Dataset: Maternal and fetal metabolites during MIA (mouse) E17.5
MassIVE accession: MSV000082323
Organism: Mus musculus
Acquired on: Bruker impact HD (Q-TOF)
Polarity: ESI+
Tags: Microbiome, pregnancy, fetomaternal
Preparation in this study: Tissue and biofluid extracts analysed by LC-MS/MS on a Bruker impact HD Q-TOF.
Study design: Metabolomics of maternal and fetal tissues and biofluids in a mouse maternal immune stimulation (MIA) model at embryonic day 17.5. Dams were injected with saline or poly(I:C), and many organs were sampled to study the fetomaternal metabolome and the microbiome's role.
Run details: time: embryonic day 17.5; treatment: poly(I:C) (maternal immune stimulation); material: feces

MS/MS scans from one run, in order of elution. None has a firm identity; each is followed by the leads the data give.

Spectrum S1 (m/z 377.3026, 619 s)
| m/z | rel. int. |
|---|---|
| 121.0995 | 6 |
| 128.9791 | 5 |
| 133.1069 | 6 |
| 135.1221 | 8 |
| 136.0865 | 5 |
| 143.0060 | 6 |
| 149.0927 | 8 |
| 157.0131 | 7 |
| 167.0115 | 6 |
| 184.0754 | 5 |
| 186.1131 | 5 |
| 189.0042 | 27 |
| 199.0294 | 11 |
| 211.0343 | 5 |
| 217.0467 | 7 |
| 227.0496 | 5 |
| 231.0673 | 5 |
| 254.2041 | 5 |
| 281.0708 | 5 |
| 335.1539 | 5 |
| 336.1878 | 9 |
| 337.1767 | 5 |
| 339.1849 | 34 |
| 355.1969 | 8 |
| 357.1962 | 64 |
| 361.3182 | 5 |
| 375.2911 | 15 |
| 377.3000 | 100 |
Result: Tentative composition C24H41O3+. A better scan would help confirm this. Much of the strong signal is not assigned to this ion.

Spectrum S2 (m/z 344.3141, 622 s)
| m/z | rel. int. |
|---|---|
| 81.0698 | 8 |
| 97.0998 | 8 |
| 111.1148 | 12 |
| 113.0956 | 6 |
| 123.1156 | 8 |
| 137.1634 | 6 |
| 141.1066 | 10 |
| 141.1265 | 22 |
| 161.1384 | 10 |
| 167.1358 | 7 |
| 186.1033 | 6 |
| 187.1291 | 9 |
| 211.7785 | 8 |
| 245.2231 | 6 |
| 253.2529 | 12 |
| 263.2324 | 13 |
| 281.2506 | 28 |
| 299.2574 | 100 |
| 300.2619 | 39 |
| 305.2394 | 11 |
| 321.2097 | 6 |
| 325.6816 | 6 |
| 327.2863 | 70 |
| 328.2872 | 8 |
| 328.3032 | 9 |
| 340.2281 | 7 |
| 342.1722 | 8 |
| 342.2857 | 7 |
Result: Composition C20H42NO3+; not identified further. A better scan would help confirm this. Confidence 0.94.

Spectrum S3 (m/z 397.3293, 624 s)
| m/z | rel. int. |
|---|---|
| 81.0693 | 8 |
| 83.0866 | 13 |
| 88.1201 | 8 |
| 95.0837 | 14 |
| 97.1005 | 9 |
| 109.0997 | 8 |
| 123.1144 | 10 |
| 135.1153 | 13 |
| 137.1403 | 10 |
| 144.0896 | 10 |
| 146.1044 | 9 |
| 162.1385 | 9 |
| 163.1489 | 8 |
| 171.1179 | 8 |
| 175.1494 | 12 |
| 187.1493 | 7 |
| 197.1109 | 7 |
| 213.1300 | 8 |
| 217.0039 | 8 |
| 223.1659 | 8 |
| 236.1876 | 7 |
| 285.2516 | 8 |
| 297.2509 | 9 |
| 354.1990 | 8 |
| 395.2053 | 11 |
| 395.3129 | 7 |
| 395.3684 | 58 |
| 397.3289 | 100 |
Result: Assigned ions: 135.1153 C10H15+, 97.1005 C7H13+. Tentative composition C24H45O4+.

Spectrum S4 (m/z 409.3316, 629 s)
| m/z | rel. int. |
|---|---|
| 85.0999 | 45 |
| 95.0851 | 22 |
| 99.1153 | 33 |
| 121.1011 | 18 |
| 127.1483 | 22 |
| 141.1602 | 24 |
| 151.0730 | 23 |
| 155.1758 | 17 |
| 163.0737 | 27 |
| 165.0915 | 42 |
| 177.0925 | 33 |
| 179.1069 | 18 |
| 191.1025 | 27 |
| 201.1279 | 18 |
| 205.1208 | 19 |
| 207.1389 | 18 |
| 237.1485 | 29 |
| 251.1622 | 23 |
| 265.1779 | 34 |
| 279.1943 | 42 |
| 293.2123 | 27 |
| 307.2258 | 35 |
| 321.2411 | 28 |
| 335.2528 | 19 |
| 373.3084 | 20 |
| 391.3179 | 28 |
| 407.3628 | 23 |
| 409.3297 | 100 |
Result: Neutral losses: 2 H2O to 373.3084. Low-mass fragments fit 99.1153 C7H15+, 95.0851 C7H11+, 85.0999 C6H13+.

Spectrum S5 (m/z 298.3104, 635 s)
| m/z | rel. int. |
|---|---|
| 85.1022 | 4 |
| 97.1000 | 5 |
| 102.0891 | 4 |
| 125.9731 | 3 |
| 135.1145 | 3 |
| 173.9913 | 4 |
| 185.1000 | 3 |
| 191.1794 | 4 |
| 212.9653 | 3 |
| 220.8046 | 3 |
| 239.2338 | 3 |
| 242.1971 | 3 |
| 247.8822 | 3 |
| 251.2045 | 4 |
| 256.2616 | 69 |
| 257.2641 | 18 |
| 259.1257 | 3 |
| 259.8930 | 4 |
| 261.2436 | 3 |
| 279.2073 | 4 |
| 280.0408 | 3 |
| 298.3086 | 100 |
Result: Ion C19H40NO+, likely [M+H]+ of C19H39NO; structure open. A better scan would help confirm this. Confidence 0.86.

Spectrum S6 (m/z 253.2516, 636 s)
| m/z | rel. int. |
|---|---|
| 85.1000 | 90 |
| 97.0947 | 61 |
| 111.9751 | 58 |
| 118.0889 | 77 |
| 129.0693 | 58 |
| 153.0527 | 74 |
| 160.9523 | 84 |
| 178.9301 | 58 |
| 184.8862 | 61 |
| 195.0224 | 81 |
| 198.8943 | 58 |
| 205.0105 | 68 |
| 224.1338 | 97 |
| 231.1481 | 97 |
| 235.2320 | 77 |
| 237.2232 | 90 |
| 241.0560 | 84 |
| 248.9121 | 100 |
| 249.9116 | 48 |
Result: Tentative composition C17H33O+. A better scan would help confirm this. Much of the strong signal is not assigned to this ion.

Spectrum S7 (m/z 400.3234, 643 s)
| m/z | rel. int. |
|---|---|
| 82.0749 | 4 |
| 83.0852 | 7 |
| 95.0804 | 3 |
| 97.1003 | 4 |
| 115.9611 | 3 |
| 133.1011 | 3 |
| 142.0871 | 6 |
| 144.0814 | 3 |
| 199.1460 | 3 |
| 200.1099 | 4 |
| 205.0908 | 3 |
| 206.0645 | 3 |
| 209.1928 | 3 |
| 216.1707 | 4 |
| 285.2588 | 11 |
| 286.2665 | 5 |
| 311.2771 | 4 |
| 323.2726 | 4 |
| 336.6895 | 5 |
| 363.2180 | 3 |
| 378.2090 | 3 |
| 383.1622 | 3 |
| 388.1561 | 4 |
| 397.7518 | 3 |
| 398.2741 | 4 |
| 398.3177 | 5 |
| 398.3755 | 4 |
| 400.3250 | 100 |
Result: Low-mass fragments fit 133.1011 C10H13+, 97.1003 C7H13+, 83.0852 C6H11+.

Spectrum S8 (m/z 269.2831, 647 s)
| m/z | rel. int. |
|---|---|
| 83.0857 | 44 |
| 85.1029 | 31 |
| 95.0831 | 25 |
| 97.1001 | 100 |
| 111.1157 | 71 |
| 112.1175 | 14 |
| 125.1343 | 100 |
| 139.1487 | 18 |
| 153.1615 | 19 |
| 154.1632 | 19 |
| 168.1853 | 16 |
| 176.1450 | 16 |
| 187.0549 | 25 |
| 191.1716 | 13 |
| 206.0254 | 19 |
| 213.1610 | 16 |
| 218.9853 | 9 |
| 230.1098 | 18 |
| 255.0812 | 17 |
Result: Assigned ions: 111.1157 C8H15+, 97.1001 C7H13+, 83.0857 C6H11+. A weak lead: FOH 18:1, C18H36O, [M+H]+. Much of the strong signal is not assigned to this ion.

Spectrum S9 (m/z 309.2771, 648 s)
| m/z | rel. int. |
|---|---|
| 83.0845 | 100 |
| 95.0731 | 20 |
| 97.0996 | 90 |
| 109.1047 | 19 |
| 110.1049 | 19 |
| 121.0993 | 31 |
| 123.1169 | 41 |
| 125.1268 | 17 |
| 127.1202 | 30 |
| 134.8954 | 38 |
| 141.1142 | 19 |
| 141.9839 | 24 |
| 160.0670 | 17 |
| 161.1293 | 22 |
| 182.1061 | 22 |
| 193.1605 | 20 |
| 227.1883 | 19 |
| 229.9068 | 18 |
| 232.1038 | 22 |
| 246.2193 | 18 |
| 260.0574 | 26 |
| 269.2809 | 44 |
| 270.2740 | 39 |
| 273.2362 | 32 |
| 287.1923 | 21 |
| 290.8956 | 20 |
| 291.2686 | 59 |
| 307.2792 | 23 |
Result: Peaks explained: 291.2686 C20H35O+, 123.1169 C9H15+, 97.0996 C7H13+, 83.0845 C6H11+. Composition C20H37O2+; not identified further. Much of the strong signal is not assigned to this ion.

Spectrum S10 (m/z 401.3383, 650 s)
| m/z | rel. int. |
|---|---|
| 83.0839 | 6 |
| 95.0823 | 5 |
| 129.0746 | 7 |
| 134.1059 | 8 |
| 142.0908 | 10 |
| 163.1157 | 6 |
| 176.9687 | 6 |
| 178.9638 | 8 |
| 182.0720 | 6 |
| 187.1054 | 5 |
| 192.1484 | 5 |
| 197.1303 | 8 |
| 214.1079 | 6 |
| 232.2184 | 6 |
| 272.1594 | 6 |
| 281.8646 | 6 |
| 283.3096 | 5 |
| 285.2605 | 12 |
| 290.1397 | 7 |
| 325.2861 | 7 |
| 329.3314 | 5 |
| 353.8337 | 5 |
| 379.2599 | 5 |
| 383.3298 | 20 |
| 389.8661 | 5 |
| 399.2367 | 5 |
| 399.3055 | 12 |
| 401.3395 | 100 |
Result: Tentative composition C27H45O2+. A better scan would help confirm this.

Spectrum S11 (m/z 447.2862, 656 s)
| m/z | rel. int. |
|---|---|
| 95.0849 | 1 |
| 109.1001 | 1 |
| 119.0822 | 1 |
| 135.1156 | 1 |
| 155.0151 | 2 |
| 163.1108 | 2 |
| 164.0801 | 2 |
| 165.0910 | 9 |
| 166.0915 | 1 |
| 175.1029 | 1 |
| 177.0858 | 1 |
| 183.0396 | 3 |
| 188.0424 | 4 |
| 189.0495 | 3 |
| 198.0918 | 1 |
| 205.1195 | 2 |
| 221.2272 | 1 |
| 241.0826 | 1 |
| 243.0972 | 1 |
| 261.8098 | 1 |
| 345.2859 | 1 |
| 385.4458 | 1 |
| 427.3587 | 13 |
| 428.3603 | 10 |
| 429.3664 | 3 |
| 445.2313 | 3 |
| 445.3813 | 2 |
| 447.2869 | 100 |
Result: Tentative composition C28H40NaO3+. A better scan would help confirm this.

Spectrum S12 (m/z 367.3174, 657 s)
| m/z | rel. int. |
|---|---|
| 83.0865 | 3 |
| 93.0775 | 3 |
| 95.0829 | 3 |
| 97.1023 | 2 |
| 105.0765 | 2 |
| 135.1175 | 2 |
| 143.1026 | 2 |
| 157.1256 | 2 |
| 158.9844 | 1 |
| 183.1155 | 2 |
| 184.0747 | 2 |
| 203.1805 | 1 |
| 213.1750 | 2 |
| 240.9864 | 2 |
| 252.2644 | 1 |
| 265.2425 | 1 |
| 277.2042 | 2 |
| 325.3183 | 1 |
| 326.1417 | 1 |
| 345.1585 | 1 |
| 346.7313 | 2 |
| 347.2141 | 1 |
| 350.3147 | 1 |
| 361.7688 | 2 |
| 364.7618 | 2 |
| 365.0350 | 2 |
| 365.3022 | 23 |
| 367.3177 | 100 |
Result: Composition C21H44NaO3+; not identified further. This ion alone may not settle the call.

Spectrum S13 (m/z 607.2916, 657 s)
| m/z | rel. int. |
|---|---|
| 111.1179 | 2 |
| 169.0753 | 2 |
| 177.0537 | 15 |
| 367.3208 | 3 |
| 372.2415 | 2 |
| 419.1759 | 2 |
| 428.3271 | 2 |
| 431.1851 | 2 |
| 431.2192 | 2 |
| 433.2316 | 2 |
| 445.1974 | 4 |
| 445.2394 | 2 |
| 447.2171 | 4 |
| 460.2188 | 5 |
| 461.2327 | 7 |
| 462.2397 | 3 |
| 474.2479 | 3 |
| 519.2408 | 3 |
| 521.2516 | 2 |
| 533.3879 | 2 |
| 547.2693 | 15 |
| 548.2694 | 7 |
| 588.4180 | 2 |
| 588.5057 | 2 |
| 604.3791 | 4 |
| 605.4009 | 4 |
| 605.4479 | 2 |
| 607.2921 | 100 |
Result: Neutral losses: C2H4O2 to 547.2693, C6H10O4 to 461.2327, C6H10O5 to 445.2394.

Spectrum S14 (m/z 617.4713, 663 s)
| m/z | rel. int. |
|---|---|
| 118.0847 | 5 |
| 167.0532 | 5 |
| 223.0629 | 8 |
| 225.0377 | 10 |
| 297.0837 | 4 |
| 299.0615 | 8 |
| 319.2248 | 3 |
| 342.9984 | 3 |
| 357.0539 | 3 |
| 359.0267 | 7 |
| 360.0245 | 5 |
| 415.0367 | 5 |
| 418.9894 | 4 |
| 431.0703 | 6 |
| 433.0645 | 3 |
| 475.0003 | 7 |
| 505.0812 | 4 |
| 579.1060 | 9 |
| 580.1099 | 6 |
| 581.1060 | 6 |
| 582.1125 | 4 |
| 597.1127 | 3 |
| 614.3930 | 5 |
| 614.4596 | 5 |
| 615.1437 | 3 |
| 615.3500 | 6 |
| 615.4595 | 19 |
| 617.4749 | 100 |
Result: Low-mass fragments fit 118.0847 C5H12NO2+.

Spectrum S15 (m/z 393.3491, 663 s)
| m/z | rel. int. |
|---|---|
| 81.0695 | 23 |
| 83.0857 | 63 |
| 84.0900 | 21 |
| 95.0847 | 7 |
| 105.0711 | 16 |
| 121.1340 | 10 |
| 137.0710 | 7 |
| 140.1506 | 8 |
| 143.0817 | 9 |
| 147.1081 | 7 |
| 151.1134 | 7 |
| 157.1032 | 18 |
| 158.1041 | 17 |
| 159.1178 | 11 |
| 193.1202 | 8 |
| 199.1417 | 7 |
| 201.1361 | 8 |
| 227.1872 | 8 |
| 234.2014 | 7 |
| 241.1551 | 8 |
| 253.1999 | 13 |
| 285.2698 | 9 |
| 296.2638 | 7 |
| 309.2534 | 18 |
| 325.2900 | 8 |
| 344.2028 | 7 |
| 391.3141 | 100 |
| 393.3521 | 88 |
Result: Low-mass fragments fit 95.0847 C7H11+, 83.0857 C6H11+, 81.0695 C6H9+.

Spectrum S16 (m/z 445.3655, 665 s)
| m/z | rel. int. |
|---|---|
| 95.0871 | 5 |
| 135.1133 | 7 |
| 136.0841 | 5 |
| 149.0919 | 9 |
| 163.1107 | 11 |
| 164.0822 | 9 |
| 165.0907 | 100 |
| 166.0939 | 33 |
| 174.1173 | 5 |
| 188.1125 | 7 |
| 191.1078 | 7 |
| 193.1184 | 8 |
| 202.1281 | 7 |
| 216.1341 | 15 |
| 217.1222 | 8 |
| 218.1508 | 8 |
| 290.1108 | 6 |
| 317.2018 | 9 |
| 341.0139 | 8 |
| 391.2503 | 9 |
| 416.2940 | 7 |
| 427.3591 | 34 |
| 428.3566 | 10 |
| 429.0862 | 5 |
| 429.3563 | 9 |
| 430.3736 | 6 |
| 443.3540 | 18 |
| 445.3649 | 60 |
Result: Peaks explained: 165.0907 C10H13O2+, 163.1107 C11H15O+. Ion C29H49O3+, likely [M+H]+ of C29H48O3; structure open. Likely class: Prenol lipids. Confidence 0.71.

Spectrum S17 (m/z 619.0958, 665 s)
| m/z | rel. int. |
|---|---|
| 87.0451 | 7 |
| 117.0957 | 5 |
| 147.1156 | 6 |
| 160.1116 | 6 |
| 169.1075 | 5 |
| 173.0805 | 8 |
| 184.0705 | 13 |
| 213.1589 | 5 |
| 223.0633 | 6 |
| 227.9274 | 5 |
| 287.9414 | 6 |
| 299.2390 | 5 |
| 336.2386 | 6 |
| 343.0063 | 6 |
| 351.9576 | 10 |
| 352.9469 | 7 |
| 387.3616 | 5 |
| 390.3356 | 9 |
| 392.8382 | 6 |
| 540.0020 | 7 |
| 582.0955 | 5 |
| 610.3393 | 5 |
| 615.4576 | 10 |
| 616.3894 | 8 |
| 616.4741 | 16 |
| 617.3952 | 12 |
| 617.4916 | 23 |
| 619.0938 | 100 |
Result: Low-mass fragments fit 160.1116 C11H14N+, 147.1156 C11H15+.

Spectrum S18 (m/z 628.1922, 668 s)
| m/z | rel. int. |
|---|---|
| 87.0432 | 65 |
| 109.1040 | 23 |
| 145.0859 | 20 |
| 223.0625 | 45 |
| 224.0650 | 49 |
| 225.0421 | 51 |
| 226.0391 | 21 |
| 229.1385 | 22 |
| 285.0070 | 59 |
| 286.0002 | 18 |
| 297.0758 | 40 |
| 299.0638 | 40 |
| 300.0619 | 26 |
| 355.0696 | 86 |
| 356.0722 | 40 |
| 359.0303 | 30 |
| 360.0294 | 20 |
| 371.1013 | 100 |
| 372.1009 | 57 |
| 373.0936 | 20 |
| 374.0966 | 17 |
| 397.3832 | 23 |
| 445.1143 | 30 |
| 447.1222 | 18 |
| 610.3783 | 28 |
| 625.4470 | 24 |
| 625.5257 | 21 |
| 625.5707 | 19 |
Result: Reads as siloxane background ion. A better scan would help confirm this. Confidence 0.93.

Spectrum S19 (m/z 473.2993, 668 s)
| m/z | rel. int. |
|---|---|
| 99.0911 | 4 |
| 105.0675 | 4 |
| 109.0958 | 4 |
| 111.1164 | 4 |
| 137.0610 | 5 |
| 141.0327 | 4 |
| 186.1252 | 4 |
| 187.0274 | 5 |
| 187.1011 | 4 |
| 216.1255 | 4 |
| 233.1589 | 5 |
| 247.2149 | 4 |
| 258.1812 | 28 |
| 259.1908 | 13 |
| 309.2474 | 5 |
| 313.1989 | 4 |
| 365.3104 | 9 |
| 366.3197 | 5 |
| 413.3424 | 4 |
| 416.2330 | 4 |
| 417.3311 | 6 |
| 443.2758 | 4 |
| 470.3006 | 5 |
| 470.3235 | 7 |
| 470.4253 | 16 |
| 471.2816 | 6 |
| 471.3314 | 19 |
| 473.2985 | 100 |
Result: Low-mass fragments fit 111.1164 C8H15+, 99.0911 C5H11N2+.
